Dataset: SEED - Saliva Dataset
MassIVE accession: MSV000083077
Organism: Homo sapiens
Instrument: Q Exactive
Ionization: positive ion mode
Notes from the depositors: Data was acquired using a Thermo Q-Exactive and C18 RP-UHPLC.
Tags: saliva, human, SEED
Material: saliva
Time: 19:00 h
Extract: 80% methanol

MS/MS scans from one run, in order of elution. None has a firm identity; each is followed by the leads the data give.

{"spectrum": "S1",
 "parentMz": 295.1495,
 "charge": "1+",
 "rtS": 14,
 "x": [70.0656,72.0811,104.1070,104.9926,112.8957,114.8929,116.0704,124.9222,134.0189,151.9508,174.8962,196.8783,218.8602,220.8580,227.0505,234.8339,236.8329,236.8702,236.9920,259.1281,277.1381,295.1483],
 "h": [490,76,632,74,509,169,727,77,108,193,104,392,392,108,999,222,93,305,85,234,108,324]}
Ion formula probably C11H23N2O7+. The call may need more than this one scan. Some main peaks are unassigned, so the spectrum may be mixed.

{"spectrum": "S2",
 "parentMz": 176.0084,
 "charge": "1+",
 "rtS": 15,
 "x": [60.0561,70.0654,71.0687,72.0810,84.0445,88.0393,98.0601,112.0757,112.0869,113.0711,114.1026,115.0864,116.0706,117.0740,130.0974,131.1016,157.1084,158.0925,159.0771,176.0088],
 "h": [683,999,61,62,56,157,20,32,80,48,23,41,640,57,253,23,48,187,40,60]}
No formula scored well. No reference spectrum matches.

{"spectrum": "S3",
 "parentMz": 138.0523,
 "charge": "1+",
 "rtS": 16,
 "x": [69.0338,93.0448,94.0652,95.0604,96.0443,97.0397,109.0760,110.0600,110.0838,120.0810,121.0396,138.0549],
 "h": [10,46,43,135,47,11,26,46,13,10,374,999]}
Fragments with one fitting formula: 96.0443 C5H6NO+, 93.0448 C5H5N2+. No formula scored well. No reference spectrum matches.

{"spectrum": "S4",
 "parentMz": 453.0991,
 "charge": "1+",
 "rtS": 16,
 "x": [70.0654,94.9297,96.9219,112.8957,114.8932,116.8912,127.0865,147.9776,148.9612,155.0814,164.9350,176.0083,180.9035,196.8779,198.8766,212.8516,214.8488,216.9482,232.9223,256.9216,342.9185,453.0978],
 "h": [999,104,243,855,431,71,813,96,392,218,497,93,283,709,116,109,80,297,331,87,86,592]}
Likely inorganic or metal-containing ion. Confidence 0.65.

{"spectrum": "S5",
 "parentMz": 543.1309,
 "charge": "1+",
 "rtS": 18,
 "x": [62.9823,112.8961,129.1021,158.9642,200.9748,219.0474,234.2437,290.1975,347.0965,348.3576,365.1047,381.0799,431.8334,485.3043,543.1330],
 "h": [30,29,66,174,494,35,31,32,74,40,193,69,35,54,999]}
Precursor loses C6H10O5 to 381.0799. Fragments with one fitting formula: 129.1021 C6H13N2O+. No formula scored well. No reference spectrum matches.

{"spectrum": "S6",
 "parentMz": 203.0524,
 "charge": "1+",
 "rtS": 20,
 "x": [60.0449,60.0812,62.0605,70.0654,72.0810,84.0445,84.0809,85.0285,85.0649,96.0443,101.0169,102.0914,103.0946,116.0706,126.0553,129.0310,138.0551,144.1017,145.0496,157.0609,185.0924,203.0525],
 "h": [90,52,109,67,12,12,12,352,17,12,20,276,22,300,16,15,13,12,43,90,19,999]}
Fragments with one fitting formula: 157.0609 C6H9N2O3+. No formula scored well. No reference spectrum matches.

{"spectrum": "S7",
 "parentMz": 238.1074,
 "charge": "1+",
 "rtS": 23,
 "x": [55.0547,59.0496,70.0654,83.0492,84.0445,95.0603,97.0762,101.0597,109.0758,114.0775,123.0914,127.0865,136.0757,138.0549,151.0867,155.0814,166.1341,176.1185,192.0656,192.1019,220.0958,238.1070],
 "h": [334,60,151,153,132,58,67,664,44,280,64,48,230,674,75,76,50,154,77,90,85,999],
 "ann": ["C4H7+","C3H7O+","C4H8N+","C5H7O+","C4H6NO+","","","C5H9O2+","","","","","C8H10NO+","C7H8NO2+","","","","","C10H10NO3+ (C2H6O lost)","C11H14NO2+ (CH2O2 lost)","","precursor"]}
Likely formula C12H15NO4 ([M+H]+, ion C12H16NO4+). Confidence 0.82.

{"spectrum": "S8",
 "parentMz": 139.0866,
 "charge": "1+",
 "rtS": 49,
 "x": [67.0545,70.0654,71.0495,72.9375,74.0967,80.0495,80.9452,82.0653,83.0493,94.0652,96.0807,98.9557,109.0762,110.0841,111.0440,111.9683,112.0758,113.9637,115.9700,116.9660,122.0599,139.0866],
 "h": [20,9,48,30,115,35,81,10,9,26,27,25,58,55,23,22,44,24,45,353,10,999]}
Ion formula probably C7H11N2O+.
